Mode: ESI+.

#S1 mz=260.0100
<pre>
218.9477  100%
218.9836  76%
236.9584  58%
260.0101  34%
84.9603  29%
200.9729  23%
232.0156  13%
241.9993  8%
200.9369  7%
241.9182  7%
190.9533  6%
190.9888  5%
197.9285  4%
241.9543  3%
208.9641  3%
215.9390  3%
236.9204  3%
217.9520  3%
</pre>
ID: Likely inorganic or metal-containing ion. Eluted at 2.7 min.

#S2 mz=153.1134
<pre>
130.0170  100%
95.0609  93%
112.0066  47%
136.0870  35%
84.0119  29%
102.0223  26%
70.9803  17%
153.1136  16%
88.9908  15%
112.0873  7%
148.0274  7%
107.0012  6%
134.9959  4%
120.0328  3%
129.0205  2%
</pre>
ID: Ion C7H13N4+, likely [M+H]+ of C7H12N4; structure open. Some main peaks are unassigned, so the spectrum may be mixed. Eluted at 2.7 min.

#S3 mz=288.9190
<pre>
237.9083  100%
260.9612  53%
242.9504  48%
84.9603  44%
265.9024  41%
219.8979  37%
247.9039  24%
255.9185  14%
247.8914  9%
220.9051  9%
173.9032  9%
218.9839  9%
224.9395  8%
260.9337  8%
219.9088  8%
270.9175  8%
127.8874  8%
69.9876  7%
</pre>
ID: Likely inorganic or metal-containing ion. Eluted at 2.7 min.

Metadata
Organism or sample type: Gossypium
Acquired on: Q Exactive
Preparation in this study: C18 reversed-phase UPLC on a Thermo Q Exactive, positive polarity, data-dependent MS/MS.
Run details: material: cotton leaves; method: C18 reversed phase UPLC, positive mode, Q Exactive
Dataset: Massive Cotton pos gutcontent faeces
